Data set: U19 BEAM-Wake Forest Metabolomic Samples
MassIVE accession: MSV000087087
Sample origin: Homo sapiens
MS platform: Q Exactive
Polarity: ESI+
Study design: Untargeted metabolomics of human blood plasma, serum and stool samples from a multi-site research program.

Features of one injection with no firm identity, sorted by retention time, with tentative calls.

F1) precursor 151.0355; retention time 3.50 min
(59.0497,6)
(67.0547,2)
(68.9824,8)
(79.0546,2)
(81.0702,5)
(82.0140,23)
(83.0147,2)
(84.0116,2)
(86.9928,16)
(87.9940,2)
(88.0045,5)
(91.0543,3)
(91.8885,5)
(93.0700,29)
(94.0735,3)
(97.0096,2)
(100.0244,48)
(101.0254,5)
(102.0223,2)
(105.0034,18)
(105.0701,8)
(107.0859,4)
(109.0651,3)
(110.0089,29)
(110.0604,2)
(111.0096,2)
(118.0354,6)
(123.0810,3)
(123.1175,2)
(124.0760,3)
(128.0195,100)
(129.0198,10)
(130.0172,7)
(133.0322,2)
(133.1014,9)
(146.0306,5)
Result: Likely magnesium adduct ion: MgC5H7N2O2+.

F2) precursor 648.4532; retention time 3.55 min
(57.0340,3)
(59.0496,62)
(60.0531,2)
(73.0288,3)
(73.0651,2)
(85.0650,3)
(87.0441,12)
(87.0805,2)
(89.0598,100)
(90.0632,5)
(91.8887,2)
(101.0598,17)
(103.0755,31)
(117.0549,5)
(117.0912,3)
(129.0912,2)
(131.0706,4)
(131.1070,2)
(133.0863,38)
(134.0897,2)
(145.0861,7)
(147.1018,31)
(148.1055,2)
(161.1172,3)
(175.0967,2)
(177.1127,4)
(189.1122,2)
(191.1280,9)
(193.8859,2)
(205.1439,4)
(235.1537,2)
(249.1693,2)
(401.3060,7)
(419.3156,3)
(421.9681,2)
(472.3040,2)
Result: Likely formula C30H62O13 ([M+NH4]+, ion C30H66NO13+). Class: Organooxygen compounds.
Assigned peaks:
59.0496 C3H7O+
87.0441 C4H7O2+
89.0598 C4H9O2+
101.0598 C5H9O2+
103.0755 C5H11O2+
117.0549 C5H9O3+
131.0706 C6H11O3+
133.0863 C6H13O3+
145.0861 C7H13O3+
147.1018 C7H15O3+
191.1280 C9H19O4+
205.1439 C10H21O4+

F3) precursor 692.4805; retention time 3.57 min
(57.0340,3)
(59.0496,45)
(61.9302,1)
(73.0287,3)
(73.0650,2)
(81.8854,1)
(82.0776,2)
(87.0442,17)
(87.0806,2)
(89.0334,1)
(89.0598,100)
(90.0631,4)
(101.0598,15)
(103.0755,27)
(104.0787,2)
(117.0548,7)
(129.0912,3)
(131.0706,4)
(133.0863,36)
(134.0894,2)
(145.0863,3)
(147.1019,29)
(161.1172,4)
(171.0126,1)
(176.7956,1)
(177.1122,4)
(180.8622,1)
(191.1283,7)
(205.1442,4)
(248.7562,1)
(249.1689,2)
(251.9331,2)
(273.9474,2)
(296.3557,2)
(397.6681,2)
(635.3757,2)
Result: Likely formula C32H66O14 ([M+NH4]+, ion C32H70NO14+). Class: Organooxygen compounds.
Assigned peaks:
59.0496 C3H7O+
87.0442 C4H7O2+
89.0598 C4H9O2+
101.0598 C5H9O2+
103.0755 C5H11O2+
117.0548 C5H9O3+
131.0706 C6H11O3+
133.0863 C6H13O3+
147.1019 C7H15O3+
191.1283 C9H19O4+

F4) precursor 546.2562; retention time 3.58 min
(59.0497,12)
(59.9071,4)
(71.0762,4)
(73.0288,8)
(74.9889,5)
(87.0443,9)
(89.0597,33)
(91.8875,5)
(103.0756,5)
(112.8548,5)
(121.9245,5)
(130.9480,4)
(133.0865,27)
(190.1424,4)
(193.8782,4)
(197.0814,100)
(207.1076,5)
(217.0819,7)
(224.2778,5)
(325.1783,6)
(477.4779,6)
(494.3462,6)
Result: Fragments with one fitting formula: 133.0865 C6H13O3+, 103.0756 C5H11O2+, 89.0597 C4H9O2+, 87.0443 C4H7O2+, 73.0288 C3H5O2+, 59.0497 C3H7O+. Commonly read as 133.0865 (polyethylene glycol unit), 89.0597 (polyethylene glycol unit), though other structures fit.

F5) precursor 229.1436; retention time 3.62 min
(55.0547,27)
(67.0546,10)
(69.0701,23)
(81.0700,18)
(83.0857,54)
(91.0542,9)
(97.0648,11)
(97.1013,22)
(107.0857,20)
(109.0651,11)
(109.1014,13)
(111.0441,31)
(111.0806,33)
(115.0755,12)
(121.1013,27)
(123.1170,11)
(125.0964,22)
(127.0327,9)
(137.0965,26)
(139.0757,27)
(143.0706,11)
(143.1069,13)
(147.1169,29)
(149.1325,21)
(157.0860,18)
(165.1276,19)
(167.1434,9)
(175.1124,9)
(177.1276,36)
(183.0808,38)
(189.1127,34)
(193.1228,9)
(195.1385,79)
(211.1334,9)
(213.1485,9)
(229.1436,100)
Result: The ion is C12H21O4+.
Assigned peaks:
55.0547 C4H7+
67.0546 C5H7+
69.0701 C5H9+
81.0700 C6H9+
83.0857 C6H11+
91.0542 C7H7+
97.0648 C6H9O+
97.1013 C7H13+
107.0857 C8H11+
109.0651 C7H9O+
109.1014 C8H13+
111.0441 C6H7O2+
111.0806 C7H11O+
115.0755 C6H11O2+
121.1013 C9H13+
123.1170 C9H15+
125.0964 C8H13O+
137.0965 C9H13O+ (loss of C3H8O3)
139.0757 C8H11O2+ (loss of C4H10O2)
143.0706 C7H11O3+ (loss of C5H10O)
143.1069 C8H15O2+ (loss of C4H6O2)
147.1169 C11H15+ (loss of CH6O4)
149.1325 C11H17+ (loss of CH4O4)
157.0860 C8H13O3+ (loss of C4H8O)
165.1276 C11H17O+ (loss of CH2O2 + H2O)
167.1434 C11H19O+ (loss of CH2O3)
175.1124 C12H15O+ (loss of 3 H2O)
189.1127 C9H17O4+ (loss of C3H4)
193.1228 C12H17O2+ (loss of 2 H2O)
211.1334 C12H19O3+ (loss of H2O)
229.1436 C12H21O4+ (precursor)

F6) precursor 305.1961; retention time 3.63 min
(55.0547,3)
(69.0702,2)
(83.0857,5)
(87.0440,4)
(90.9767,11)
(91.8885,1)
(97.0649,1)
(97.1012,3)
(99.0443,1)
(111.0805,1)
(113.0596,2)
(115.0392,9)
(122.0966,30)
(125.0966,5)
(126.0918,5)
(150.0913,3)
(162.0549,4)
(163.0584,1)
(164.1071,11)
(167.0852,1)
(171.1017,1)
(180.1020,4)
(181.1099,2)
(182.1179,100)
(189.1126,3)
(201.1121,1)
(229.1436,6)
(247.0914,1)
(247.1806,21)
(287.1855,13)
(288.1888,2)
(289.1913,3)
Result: The ion is C15H29O6+. A better scan would help confirm this. Much of the strong signal is not assigned to this ion.

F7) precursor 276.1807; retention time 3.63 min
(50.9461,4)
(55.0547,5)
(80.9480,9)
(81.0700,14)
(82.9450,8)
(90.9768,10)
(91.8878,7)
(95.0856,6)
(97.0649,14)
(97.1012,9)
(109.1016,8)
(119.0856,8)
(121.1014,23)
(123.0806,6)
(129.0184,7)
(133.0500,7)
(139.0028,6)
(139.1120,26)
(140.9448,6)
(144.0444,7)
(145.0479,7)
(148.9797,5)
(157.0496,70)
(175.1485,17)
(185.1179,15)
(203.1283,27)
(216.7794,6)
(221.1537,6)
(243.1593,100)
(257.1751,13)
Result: Ion formula probably C13H26NO5+.

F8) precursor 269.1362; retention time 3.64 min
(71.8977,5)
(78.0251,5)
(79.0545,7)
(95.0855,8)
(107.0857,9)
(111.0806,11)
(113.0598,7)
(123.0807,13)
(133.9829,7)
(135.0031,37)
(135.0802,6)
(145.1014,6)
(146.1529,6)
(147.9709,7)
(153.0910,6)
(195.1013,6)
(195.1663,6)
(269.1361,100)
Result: Fragments with one fitting formula: 145.1014 C11H13+, 135.0802 C9H11O+, 113.0598 C6H9O2+, 111.0806 C7H11O+, 107.0857 C8H11+, 95.0855 C7H11+, 79.0545 C6H7+.

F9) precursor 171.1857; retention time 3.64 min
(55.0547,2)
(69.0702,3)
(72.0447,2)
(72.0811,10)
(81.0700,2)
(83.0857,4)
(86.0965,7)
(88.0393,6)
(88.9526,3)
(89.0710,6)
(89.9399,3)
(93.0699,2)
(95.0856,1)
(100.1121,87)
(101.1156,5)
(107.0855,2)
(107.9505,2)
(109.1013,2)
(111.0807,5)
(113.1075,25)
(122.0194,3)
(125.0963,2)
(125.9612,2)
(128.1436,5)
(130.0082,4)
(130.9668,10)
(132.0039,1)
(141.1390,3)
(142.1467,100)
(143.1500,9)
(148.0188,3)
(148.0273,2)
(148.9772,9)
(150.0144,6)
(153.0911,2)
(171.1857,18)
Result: Likely formula C10H22N2 ([M+H]+, ion C10H23N2+).
Structure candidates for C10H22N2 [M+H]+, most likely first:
N,N,N',N'-tetraethylethene-1,2-diamine, CCN(C=CN(CC)CC)CC 17%
other 83%
Assigned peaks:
72.0811 C4H10N+ (loss of C6H13N)
86.0965 C5H12N+ (loss of C5H11N)
100.1121 C6H14N+ (loss of C4H9N)
113.1075 C6H13N2+ (loss of C4H10)
128.1436 C8H18N+ (loss of C2H5N)
171.1857 C10H23N2+ (precursor)

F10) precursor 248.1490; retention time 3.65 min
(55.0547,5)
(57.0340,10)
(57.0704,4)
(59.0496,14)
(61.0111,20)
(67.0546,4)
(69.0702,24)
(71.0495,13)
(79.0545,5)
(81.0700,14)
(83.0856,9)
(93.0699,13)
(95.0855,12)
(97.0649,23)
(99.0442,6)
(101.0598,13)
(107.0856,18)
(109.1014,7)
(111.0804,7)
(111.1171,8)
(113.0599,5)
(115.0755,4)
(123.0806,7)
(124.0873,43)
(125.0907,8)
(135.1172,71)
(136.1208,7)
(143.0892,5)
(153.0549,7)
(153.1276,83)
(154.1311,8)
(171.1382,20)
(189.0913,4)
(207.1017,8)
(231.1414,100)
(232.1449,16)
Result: Ion formula probably C11H22NO5+. A better scan would help confirm this.
Assigned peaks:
55.0547 C4H7+
57.0340 C3H5O+
57.0704 C4H9+
59.0496 C3H7O+
69.0702 C5H9+
71.0495 C4H7O+
79.0545 C6H7+
81.0700 C6H9+
83.0856 C6H11+
93.0699 C7H9+
95.0855 C7H11+
97.0649 C6H9O+
99.0442 C5H7O2+
101.0598 C5H9O2+
107.0856 C8H11+
109.1014 C8H13+
111.0804 C7H11O+
111.1171 C8H15+
113.0599 C6H9O2+
115.0755 C6H11O2+
123.0806 C8H11O+
135.1172 C10H15+
153.0549 C8H9O3+ (loss of C3H13NO2)
153.1276 C10H17O+ (loss of CH5NO4)
171.1382 C10H19O2+ (loss of CH3NO3)

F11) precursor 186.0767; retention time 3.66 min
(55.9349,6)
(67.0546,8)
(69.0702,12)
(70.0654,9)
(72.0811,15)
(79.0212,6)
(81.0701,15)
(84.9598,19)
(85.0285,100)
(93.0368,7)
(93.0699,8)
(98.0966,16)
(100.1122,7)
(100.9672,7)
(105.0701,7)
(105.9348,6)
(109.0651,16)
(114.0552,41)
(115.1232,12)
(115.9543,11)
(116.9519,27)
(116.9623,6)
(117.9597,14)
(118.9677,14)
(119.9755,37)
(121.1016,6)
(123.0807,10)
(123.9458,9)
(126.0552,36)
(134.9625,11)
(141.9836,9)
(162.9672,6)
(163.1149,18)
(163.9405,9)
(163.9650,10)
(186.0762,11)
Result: Ion formula probably C8H12NO4+. The call may need more than this one scan.
Assigned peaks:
67.0546 C5H7+
69.0702 C5H9+
70.0654 C4H8N+
72.0811 C4H10N+
81.0701 C6H9+
85.0285 C4H5O2+
93.0699 C7H9+ (loss of CH3NO4)
98.0966 C6H12N+ (loss of C2O4)
109.0651 C7H9O+ (loss of CH3NO3)
114.0552 C5H8NO2+ (loss of C3H4O2)
126.0552 C6H8NO2+ (loss of C2H4O2)
186.0762 C8H12NO4+ (precursor)

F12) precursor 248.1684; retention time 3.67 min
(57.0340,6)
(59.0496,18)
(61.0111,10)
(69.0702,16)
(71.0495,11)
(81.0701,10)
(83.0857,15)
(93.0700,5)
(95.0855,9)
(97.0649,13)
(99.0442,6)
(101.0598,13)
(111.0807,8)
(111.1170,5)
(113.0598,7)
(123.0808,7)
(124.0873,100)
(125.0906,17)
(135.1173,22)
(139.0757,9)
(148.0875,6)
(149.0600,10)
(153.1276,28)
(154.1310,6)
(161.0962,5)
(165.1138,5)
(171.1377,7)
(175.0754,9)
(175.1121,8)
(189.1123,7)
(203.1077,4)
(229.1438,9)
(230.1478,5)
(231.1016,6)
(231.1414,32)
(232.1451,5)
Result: The ion is C12H26NO2S+. A better scan would help confirm this.
Assigned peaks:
57.0340 C3H5O+
59.0496 C3H7O+
61.0111 C2H5S+
69.0702 C5H9+
71.0495 C4H7O+
81.0701 C6H9+
83.0857 C6H11+
93.0700 C7H9+
95.0855 C7H11+
97.0649 C6H9O+
99.0442 C5H7O2+
101.0598 C5H9O2+
111.0807 C7H11O+
111.1170 C8H15+
113.0598 C6H9O2+
123.0808 C8H11O+
135.1173 C10H15+
153.1276 C10H17O+ (loss of C2H9NOS)
171.1377 C10H19O2+ (loss of C2H7NS)
231.1414 C12H23O2S+ (loss of NH3)

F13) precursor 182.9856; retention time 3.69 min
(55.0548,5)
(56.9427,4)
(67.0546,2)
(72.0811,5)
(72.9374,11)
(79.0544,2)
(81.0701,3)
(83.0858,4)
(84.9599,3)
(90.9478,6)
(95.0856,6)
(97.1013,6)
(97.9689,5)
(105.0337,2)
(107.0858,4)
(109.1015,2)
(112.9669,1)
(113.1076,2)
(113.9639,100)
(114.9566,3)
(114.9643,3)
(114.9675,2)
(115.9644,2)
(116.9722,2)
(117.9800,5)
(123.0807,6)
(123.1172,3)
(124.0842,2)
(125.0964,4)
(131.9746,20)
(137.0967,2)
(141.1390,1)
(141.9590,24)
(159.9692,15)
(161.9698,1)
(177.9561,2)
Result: Likely inorganic or metal-containing ion.

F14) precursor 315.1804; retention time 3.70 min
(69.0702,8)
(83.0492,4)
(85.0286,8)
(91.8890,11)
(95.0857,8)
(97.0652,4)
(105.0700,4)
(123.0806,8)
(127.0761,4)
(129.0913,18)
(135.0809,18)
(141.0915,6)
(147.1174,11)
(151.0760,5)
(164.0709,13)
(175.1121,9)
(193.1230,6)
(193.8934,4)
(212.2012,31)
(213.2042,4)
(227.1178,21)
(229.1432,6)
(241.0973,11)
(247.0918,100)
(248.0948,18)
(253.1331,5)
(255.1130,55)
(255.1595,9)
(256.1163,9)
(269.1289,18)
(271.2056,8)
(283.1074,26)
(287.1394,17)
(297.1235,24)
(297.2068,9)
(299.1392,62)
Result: Ion formula probably C16H27O6+. The call may need more than this one scan. Much of the strong signal is not assigned to this ion.

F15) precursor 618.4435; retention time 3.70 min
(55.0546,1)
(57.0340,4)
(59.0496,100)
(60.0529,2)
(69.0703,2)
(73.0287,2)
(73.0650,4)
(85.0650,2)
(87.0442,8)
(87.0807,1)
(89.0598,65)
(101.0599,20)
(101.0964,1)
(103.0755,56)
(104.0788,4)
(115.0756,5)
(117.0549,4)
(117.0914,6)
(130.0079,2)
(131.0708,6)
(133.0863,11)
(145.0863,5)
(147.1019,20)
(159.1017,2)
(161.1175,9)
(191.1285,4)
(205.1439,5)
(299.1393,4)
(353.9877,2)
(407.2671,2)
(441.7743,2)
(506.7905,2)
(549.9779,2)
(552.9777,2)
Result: Likely formula C29H60O12 ([M+NH4]+, ion C29H64NO12+). Class: Organooxygen compounds.
Structure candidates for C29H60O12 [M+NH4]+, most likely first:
CCCCCCOCCOCCOCCOCCOCCOCCOCCOCCOCCOCCOCCOC 44%
other 56%
Assigned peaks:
59.0496 C3H7O+
87.0442 C4H7O2+
89.0598 C4H9O2+
101.0599 C5H9O2+
103.0755 C5H11O2+
115.0756 C6H11O2+
117.0914 C6H13O2+
131.0708 C6H11O3+
133.0863 C6H13O3+
145.0863 C7H13O3+
147.1019 C7H15O3+
161.1175 C8H17O3+
191.1285 C9H19O4+
205.1439 C10H21O4+

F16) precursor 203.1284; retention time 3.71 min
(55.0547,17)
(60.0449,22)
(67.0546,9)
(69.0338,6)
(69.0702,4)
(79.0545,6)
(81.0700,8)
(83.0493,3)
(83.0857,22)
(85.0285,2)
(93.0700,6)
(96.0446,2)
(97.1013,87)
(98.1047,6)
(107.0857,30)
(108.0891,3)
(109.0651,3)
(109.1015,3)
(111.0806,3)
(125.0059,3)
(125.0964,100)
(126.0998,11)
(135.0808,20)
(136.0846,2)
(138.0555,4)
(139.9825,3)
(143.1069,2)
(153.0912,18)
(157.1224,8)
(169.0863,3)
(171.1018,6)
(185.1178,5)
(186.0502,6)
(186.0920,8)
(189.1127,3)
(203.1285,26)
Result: [M+H]+ of C10H18O4; best candidate, uncertain: COC(=O)CCCCCCCC(=O)O.
Structure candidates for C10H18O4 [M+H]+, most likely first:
COC(=O)CCCCCCCC(=O)O 65%
Sebacic acid, O=C(O)CCCCCCCCC(=O)O 9%
other 26%
Assigned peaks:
55.0547 C4H7+
67.0546 C5H7+
69.0338 C4H5O+
69.0702 C5H9+
79.0545 C6H7+
81.0700 C6H9+
83.0857 C6H11+
93.0700 C7H9+
97.1013 C7H13+
107.0857 C8H11+ (loss of C2H8O4)
125.0964 C8H13O+ (loss of C2H6O3)
135.0808 C9H11O+ (loss of CH8O3)
153.0912 C9H13O2+ (loss of CH6O2)
157.1224 C9H17O2+ (loss of CH2O2)
171.1018 C9H15O3+ (loss of CH4O)
185.1178 C10H17O3+ (loss of H2O)
203.1285 C10H19O4+ (precursor)
